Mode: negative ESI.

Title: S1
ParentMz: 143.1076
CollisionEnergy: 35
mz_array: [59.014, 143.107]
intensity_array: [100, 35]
ann: ["C2H3O2- (C6H12 lost)", "precursor"]
ID: C8H15O2-; most likely C8H16O2 as [M-H]-. No structure assigned. A better scan would help confirm this. tR 39 s.
Candidates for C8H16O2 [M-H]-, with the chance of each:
  Hexyl acetate, CCCCCCOC(C)=O 22%
  not listed 78%

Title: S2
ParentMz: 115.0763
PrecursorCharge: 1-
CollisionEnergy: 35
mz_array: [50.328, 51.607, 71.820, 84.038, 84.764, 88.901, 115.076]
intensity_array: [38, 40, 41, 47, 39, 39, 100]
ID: Best ion formula, uncertain: C6H11O2-. A better scan would help confirm this. Some main peaks are unassigned, so the spectrum may be mixed. tR 40 s.

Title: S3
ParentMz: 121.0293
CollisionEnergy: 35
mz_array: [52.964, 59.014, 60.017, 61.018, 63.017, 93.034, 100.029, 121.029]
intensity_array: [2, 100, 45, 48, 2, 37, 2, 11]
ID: C7H5O2-; most likely C7H6O2 as [M-H]-. No structure assigned. tR 40 s.

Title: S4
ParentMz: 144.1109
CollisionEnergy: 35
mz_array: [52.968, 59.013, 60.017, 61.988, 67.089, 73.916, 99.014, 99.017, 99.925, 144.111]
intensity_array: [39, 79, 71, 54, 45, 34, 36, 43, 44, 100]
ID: Best ion formula, uncertain: C8H15O2-. What was isolated is the M+1 isotope of that ion. tR 41 s.

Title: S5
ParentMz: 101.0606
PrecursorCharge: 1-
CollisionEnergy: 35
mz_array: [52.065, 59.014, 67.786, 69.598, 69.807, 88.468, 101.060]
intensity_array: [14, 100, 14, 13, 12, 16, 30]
ann: [null, "C2H3O2- (C3H6 lost)", null, null, null, null, "precursor"]
ID: C5H9O2-; most likely C5H10O2 as [M-H]-. No structure assigned. A better scan would help confirm this. tR 42 s.

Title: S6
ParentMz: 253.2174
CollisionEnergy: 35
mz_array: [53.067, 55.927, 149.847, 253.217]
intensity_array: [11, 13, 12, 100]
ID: Best ion formula, uncertain: C16H29O2-. tR 42 s.

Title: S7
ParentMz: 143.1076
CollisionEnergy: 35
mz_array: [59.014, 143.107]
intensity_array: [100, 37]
ann: ["C2H3O2- (C6H12 lost)", "precursor"]
ID: C8H15O2-; most likely C8H16O2 as [M-H]-. No structure assigned. A better scan would help confirm this. tR 42 s.
Candidates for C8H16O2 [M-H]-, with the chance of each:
  Hexyl acetate, CCCCCCOC(C)=O 22%
  not listed 78%

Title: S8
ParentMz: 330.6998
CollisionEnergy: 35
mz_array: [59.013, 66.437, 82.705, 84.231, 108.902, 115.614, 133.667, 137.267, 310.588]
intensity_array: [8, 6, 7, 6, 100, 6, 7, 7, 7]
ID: Likely inorganic or metal-containing ion. A better scan would help confirm this. tR 43 s.

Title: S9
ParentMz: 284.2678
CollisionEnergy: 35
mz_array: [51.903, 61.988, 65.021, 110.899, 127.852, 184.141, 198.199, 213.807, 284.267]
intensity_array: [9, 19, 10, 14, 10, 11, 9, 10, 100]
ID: Best ion formula, uncertain: C18H35O2-. What was isolated is the M+1 isotope of that ion. tR 43 s.

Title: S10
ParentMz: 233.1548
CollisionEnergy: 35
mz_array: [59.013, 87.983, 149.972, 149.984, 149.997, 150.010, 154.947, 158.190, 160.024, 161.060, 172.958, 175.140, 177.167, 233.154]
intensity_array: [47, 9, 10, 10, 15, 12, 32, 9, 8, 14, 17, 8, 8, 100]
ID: Ion formula C15H21O2-; adduct and structure open. A better scan would help confirm this. tR 44 s.

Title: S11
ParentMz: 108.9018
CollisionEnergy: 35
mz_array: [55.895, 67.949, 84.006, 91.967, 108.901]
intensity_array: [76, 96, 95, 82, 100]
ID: Likely inorganic or metal-containing ion. tR 44 s.

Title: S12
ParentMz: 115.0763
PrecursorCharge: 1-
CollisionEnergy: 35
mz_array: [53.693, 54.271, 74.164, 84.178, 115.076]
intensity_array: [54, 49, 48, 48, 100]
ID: Best ion formula, uncertain: C6H11O2-. A better scan would help confirm this. Some main peaks are unassigned, so the spectrum may be mixed. tR 45 s.

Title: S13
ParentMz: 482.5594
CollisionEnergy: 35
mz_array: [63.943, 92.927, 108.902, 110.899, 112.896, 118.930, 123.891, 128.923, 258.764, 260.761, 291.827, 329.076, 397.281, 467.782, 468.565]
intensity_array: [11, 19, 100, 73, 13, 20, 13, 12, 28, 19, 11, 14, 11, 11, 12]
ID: Likely inorganic or metal-containing ion. tR 45 s.

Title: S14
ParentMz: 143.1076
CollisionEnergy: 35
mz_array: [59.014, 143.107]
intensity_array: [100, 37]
ann: ["C2H3O2- (C6H12 lost)", "precursor"]
ID: C8H15O2-; most likely C8H16O2 as [M-H]-. No structure assigned. A better scan would help confirm this. tR 46 s.
Candidates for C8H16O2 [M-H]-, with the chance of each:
  Hexyl acetate, CCCCCCOC(C)=O 22%
  not listed 78%

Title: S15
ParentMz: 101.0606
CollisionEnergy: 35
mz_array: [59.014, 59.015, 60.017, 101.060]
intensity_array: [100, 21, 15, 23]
ann: ["C2H3O2- (C3H6 lost)", null, null, "precursor"]
ID: C5H9O2-; most likely C5H10O2 as [M-H]-. No structure assigned. A better scan would help confirm this. tR 47 s.
Candidates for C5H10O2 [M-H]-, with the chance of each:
  Propyl acetate, CCCOC(C)=O 14%
  Isopropyl acetate, CC(=O)OC(C)C 5%
  Methyl butyrate, CCCC(=O)OC 3%
  not listed 78%

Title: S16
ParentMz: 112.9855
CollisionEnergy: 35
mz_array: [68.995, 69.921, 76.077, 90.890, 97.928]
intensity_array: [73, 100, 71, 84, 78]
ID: Ion formula C2F3O2-; adduct and structure open. A better scan would help confirm this. Some main peaks are unassigned, so the spectrum may be mixed. The spectrum may be mixed. tR 49 s.

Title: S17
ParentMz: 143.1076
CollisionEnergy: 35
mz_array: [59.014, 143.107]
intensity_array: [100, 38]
ann: ["C2H3O2- (C6H12 lost)", "precursor"]
ID: C8H15O2-; most likely C8H16O2 as [M-H]-. No structure assigned. tR 49 s.
Candidates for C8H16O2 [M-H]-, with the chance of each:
  Hexyl acetate, CCCCCCOC(C)=O 25%
  not listed 75%

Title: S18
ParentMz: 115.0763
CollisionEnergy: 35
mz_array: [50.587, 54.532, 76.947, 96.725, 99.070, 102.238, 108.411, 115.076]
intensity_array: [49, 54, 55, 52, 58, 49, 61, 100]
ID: Best ion formula, uncertain: C6H11O2-. A better scan would help confirm this. Some main peaks are unassigned, so the spectrum may be mixed. tR 51 s.

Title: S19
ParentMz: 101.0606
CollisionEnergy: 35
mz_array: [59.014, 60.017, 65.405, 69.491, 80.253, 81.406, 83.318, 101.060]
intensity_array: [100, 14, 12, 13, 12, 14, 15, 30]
ann: ["C2H3O2- (C3H6 lost)", null, null, null, null, null, null, "precursor"]
ID: C5H9O2-; most likely C5H10O2 as [M-H]-. No structure assigned. tR 52 s.
Candidates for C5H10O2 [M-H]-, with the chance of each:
  Propyl acetate, CCCOC(C)=O 11%
  Isopropyl acetate, CC(=O)OC(C)C 11%
  not listed 78%

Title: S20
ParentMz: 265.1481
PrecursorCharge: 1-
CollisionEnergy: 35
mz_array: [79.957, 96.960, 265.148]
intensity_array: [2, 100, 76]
ann: [null, "HO4S-", "precursor"]
ID: [M-H]- of C12H26O4S; probably Dodecyl sulfate, CCCCCCCCCCCCOS(=O)(=O)O or a near isomer. Likely class: Organic sulfuric acids and derivatives. tR 53 s.
Candidates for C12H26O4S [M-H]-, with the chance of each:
  Dodecyl sulfate, CCCCCCCCCCCCOS(=O)(=O)O 71%
  not listed 29%

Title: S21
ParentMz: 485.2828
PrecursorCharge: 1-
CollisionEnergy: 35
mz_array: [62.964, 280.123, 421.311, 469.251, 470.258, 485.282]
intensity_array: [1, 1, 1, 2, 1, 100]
ann: [null, "C15H21O3P-•", null, "C28H38O4P- (CH4 lost)", "C28H39O4P-•", "precursor"]
ID: Tentatively CC(C)(C)c1cc2c(c(C(C)(C)C)c1)OP(=O)(O)Oc1c(cc(C(C)(C)C)cc1C(C)(C)C)C2 (C29H43O4P, [M-H]-). tR 54 s.
Candidates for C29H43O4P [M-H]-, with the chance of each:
  CC(C)(C)c1cc2c(c(C(C)(C)C)c1)OP(=O)(O)Oc1c(cc(C(C)(C)C)cc1C(C)(C)C)C2 52%
  not listed 48%

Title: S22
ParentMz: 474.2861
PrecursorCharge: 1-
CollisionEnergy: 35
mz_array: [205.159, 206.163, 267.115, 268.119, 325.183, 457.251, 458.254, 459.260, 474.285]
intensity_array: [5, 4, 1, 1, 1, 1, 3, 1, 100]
ann: ["C14H21O-", null, null, "C13H18NO5-", "C24H23N-•", null, "C26H36NO6- (CH4 lost)", null, "precursor"]
ID: Best ion formula, uncertain: C27H40NO6-. A better scan would help confirm this. tR 54 s.

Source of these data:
Organism: Vibrio cholerae
MS platform: Thermo Fusion Orbitrap
Sample metadata: method: hilic neg; strain: N16961 background; genotype: wild type; material: bacterial cells; sample source: Bacterial origin
Data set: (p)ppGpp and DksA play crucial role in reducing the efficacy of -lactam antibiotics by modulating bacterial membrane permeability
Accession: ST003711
